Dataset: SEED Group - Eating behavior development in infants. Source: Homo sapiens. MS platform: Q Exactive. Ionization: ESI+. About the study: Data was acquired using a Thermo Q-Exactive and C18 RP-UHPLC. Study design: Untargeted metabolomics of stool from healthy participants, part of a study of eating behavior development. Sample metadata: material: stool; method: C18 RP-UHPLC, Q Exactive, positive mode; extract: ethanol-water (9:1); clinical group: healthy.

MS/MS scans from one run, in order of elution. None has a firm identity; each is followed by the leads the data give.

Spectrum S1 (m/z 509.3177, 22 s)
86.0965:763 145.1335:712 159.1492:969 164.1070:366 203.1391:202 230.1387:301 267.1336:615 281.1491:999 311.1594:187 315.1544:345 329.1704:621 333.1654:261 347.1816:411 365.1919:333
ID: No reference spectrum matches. No formula scored well. By mass alone: 164.1070 C10H14NO+, 159.1492 C8H19N2O+, 145.1335 C7H17N2O+, 86.0965 C5H12N+. Commonly read as 86.0965 (leucine or isoleucine immonium), though other structures fit.

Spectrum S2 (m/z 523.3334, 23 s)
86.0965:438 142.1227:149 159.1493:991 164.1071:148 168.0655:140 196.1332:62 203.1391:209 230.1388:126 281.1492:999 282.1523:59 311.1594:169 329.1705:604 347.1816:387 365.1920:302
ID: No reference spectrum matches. No formula scored well. By mass alone: 164.1071 C10H14NO+, 159.1493 C8H19N2O+, 142.1227 C8H16NO+, 86.0965 C5H12N+. Commonly read as 86.0965 (leucine or isoleucine immonium), though other structures fit.

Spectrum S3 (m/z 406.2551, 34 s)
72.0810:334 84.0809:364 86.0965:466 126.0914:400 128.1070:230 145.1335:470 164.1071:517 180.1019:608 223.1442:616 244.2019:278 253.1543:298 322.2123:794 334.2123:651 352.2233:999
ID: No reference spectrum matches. No formula scored well. Losses from the precursor: 3 H2O to 352.2233, C6H10O5 to 244.2019. By mass alone: 164.1071 C10H14NO+, 145.1335 C7H17N2O+, 126.0914 C7H12NO+, 86.0965 C5H12N+, 84.0809 C5H10N+, 72.0810 C4H10N+. Commonly read as 86.0965 (leucine or isoleucine immonium), 84.0809 (lysine or pipecolate immonium), though other structures fit.

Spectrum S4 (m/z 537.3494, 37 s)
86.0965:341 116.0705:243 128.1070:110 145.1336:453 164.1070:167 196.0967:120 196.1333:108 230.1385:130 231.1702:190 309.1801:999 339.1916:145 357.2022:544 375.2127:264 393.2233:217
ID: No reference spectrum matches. No formula scored well. By mass alone: 145.1336 C7H17N2O+, 128.1070 C7H14NO+, 116.0705 C5H10NO2+, 86.0965 C5H12N+. Commonly read as 86.0965 (leucine or isoleucine immonium), though other structures fit.

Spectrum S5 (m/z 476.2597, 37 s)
116.0706:438[C5H10NO2+] 150.0914:219[C9H12NO+] 180.1018:203[C10H14NO2+] 198.1124:570[C10H16NO3+] 216.1232:999[C10H18NO4+] 234.1336:186[C10H20NO5+] 249.1596:714[C14H21N2O2+] 277.1542:671 279.1697:184[C15H23N2O3+] 297.1802:637[C15H25N2O4+] 307.1645:237 315.1912:183[C15H27N2O5+] 325.1753:267[C16H25N2O5+] 392.2180:356[C20H30N3O5+ (CH8O4 lost)]
ID: Ion C21H38N3O9+, likely [M+H]+ of C21H37N3O9; structure open.
Structure candidates for C21H37N3O9 [M+H]+, most likely first: CC(C)C(NCC(=O)C(O)C(O)C(O)CO)C(=O)NC(C(=O)N1CCCC1C(=O)O)C(C)C (in silico) 0.11; not listed 0.89

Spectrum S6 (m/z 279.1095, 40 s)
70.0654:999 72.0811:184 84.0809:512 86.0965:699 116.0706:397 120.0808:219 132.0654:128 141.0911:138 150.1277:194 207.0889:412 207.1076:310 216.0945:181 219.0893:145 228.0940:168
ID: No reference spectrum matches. No formula scored well. Losses from the precursor: C2H4O2 to 219.0893. By mass alone: 141.0911 C8H13O2+, 132.0654 C5H10NO3+, 120.0808 C8H10N+, 116.0706 C5H10NO2+, 86.0965 C5H12N+, 84.0809 C5H10N+, 72.0811 C4H10N+, 70.0654 C4H8N+. Commonly read as 120.0808 (phenylalanine immonium), 86.0965 (leucine or isoleucine immonium), 84.0809 (lysine or pipecolate immonium), though other structures fit.

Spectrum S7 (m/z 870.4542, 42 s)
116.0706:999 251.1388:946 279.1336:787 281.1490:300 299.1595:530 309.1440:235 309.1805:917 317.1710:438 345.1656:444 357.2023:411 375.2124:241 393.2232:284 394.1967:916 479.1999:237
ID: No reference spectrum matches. No formula scored well. By mass alone: 116.0706 C5H10NO2+.

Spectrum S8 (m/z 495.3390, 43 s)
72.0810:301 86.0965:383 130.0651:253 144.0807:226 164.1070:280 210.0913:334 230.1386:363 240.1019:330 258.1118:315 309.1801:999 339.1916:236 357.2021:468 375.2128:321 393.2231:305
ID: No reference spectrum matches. No formula scored well. By mass alone: 144.0807 C10H10N+, 130.0651 C9H8N+, 86.0965 C5H12N+, 72.0810 C4H10N+. Commonly read as 130.0651 (indole methylene), 86.0965 (leucine or isoleucine immonium), though other structures fit.

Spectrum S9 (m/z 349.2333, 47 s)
55.0547:48[C4H7+] 72.0811:129[C4H10N+] 84.0809:78[C5H10N+] 86.0965:152[C5H12N+] 101.0598:51[C5H9O2+] 116.0706:60[C5H10NO2+] 118.0863:69[C5H12NO2+] 172.1333:185[C9H18NO2+] 190.1438:999[C9H20NO3+] 191.1472:43 216.1232:62[C10H18NO4+] 265.1545:86[C14H21N2O3+ (C2H12O3 lost)] 289.1645:65[C14H25O6+ (C2H8N2 lost)] 349.2339:387[precursor]
ID: Ion C16H33N2O6+, likely [M+H]+ of C16H32N2O6; structure open. This scan alone may not settle the call.

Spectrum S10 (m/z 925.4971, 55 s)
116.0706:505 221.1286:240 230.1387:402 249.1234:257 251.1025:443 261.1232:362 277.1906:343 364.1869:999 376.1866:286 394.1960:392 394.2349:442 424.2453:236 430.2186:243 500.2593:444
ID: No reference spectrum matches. No formula scored well. By mass alone: 116.0706 C5H10NO2+.

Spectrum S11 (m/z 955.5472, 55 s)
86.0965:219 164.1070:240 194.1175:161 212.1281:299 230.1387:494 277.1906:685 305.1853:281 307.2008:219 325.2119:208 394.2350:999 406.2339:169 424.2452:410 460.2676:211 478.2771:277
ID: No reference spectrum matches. No formula scored well. By mass alone: 86.0965 C5H12N+. Commonly read as 86.0965 (leucine or isoleucine immonium), though other structures fit.

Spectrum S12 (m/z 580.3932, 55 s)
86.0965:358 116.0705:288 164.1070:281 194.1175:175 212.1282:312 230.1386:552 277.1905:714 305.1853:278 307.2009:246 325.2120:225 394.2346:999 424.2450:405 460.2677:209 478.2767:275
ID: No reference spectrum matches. No formula scored well. By mass alone: 164.1070 C10H14NO+, 116.0705 C5H10NO2+, 86.0965 C5H12N+. Commonly read as 86.0965 (leucine or isoleucine immonium), though other structures fit.

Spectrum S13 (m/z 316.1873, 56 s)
60.0448:34 70.0654:151[C4H8N+] 72.0811:42[C4H10N+] 85.0285:69[C4H5O2+] 86.0965:999[C5H12N+] 87.0553:51[C3H7N2O+] 116.0706:844[C5H10NO2+] 137.0598:42[C8H9O2+] 173.1285:483[C8H17N2O2+] 199.1804:327[C11H23N2O+] 201.1233:75[C9H17N2O3+] 203.1391:58[C9H19N2O3+] 216.1231:28 227.1755:89[C12H23N2O2+ (C2H3NO3 lost)]
ID: [M+H]+ of C14H25N3O5; a weak lead is Ser-Leu-Pro, CC(C)CC(NC(=O)C(N)CO)C(=O)N1CCCC1C(=O)O or something close to it. Likely class: Carboxylic acids and derivatives.
Structure candidates for C14H25N3O5 [M+H]+, most likely first: Ser-Ile-Pro, CCC(C)C(NC(=O)C(N)CO)C(=O)N1CCCC1C(=O)O 0.17; Ser-Leu-Pro, CC(C)CC(NC(=O)C(N)CO)C(=O)N1CCCC1C(=O)O 0.05; Ile-Ser-Pro, CCC(C)C(N)C(=O)NC(CO)C(=O)N1CCCC1C(=O)O 0.05; not listed 0.73

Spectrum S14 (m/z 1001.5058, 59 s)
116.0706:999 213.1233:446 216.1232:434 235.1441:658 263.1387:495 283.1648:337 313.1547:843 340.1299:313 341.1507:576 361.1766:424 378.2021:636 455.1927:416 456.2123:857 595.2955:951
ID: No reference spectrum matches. No formula scored well. By mass alone: 116.0706 C5H10NO2+.

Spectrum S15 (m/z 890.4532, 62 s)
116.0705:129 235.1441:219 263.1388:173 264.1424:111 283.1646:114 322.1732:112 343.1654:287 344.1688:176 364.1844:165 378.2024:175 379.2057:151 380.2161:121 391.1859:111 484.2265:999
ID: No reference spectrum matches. No formula scored well. By mass alone: 116.0705 C5H10NO2+.

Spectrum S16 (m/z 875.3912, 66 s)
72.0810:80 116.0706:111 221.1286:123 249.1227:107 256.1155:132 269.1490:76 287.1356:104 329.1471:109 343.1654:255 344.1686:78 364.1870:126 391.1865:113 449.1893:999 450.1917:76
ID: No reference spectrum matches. No formula scored well. By mass alone: 116.0706 C5H10NO2+, 72.0810 C4H10N+.

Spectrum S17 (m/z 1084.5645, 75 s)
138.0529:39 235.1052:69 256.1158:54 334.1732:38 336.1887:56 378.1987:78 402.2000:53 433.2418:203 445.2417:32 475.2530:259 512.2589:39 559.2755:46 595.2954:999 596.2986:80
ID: Tentative composition C44H82N11O20+. This ion alone may not settle the call. Much of the strong signal is not assigned to this ion.

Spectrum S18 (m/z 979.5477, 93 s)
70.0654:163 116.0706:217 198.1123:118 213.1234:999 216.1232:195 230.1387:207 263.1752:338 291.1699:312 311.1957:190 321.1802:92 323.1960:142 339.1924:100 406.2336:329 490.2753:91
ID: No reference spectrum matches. No formula scored well. By mass alone: 116.0706 C5H10NO2+, 70.0654 C4H8N+. Commonly read as 70.0654 (proline immonium), though other structures fit.

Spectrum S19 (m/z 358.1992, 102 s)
70.0654:234[C4H8N+] 72.0810:96[C4H10N+] 84.0809:104[C5H10N+] 86.0965:849[C5H12N+] 87.0441:204[C4H7O2+] 89.0597:482[C4H9O2+] 102.0549:608[C4H8NO2+] 103.0389:719[C4H7O3+] 116.0706:999[C5H10NO2+] 129.1022:416[C6H13N2O+] 133.0859:347[C6H13O3+] 215.1392:621[C10H19N2O3+] 243.1336:115[C11H19N2O4+] 341.1807:114
ID: Ion C16H28N3O6+, likely [M+H]+ of C16H27N3O6; structure open.

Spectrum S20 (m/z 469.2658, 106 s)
70.0654:441[C4H8N+] 72.0810:134[C4H10N+] 86.0965:99[C5H12N+] 114.0914:186[C6H12NO+] 116.0706:213[C5H10NO2+] 130.0862:201[C6H12NO2+] 188.0706:177[C11H10NO2+] 197.1280:67[C10H17N2O2+] 205.0972:99[C11H13N2O2+] 213.1234:999[C10H17N2O3+] 245.1317:107[C19H17+] 323.1962:73[C17H27N2O4+] 384.1530:165 385.1541:82
ID: Ion C22H37N4O7+, likely [M+H]+ of C22H36N4O7; structure open.

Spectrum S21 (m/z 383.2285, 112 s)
70.0654:327[C4H8N+] 84.0808:167[C5H10N+] 86.0965:865[C5H12N+] 110.0601:159[C6H8NO+] 112.1121:508[C7H14N+] 116.0706:425[C5H10NO2+] 127.0865:254[C6H11N2O+] 157.1336:999[C8H17N2O+] 173.1284:258[C8H17N2O2+] 208.0964:132[C11H14NO3+] 213.1234:281[C10H17N2O3+] 225.1232:195[C11H17N2O3+] 240.1708:435[C12H22N3O2+] 268.1656:763[C13H22N3O3+]
ID: Ion C18H31N4O5+, likely [M+H]+ of C18H30N4O5; structure open.

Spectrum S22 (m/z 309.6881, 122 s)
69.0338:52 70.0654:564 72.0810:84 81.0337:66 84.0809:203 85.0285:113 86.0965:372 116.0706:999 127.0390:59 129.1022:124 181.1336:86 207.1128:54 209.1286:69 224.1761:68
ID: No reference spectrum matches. No formula scored well. By mass alone: 86.0965 C5H12N+, 85.0285 C4H5O2+, 84.0809 C5H10N+, 81.0337 C5H5O+, 72.0810 C4H10N+, 70.0654 C4H8N+, 69.0338 C4H5O+. Commonly read as 86.0965 (leucine or isoleucine immonium), 84.0809 (lysine or pipecolate immonium), 70.0654 (proline immonium), though other structures fit.

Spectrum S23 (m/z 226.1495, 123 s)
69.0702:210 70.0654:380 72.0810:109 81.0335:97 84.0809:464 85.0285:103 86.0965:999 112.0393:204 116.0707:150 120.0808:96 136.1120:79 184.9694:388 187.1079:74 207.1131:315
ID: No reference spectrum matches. No formula scored well.

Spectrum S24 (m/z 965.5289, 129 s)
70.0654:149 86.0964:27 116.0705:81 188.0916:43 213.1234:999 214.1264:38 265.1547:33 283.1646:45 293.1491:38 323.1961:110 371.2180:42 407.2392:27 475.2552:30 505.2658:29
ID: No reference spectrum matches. No formula scored well. By mass alone: 116.0705 C5H10NO2+, 70.0654 C4H8N+.

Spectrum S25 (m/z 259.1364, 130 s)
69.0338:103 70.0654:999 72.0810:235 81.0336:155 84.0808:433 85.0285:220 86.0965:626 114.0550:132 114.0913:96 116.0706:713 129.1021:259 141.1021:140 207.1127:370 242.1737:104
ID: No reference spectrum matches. No formula scored well. By mass alone: 116.0706 C5H10NO2+, 85.0285 C4H5O2+, 81.0336 C5H5O+, 72.0810 C4H10N+, 70.0654 C4H8N+, 69.0338 C4H5O+. Commonly read as 70.0654 (proline immonium), though other structures fit.

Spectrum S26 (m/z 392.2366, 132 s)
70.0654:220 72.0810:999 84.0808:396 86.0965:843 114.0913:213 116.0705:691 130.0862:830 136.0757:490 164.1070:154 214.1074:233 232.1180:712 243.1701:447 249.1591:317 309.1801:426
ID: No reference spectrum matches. No formula scored well. By mass alone: 136.0757 C8H10NO+, 116.0705 C5H10NO2+, 86.0965 C5H12N+, 84.0808 C5H10N+, 72.0810 C4H10N+, 70.0654 C4H8N+. Commonly read as 136.0757 (tyrosine immonium), 86.0965 (leucine or isoleucine immonium), 84.0808 (lysine or pipecolate immonium), though other structures fit.

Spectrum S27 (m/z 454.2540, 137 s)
70.0654:544[C4H8N+] 84.0809:328[C5H10N+] 86.0965:539[C5H12N+] 116.0706:316[C5H10NO2+] 120.0807:242[C8H10N+] 126.0914:256[C7H12NO+] 128.1070:258[C7H14NO+] 145.1336:290[C7H17N2O+] 212.1074:229[C14H14NO+] 213.1235:999[C10H17N2O3+] 223.1441:333[C12H19N2O2+] 370.2127:408[C21H28N3O3+ (CH8O4 lost)] 382.2122:278[C22H28N3O3+ (H8O4 lost)] 400.2234:436[C22H30N3O4+ (3 H2O lost)]
ID: Tentative composition C22H36N3O7+.

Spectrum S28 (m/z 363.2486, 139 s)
70.0654:91[C4H8N+] 72.0810:87[C4H10N+] 84.0809:48[C5H10N+] 85.0285:128[C4H5O2+] 86.0965:259[C5H12N+] 101.0597:66[C5H9O2+] 116.0706:143[C5H10NO2+] 118.0863:71[C5H12NO2+] 120.0807:74[C8H10N+] 186.1125:200[C9H16NO3+] 186.1488:175[C10H20NO2+] 204.1242:100[C9H18NO4+] 204.1595:999[C10H22NO3+] 363.2495:366[precursor]
ID: Tentative composition C17H35N2O6+. This ion alone may not settle the call.

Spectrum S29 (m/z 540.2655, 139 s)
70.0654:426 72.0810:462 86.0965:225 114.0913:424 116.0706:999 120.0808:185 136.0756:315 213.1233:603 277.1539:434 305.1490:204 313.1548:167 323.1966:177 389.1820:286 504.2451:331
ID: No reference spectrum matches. No formula scored well. Losses from the precursor: 2 H2O to 504.2451. By mass alone: 120.0808 C8H10N+, 116.0706 C5H10NO2+, 86.0965 C5H12N+, 72.0810 C4H10N+, 70.0654 C4H8N+. Commonly read as 120.0808 (phenylalanine immonium), 86.0965 (leucine or isoleucine immonium), 70.0654 (proline immonium), though other structures fit.
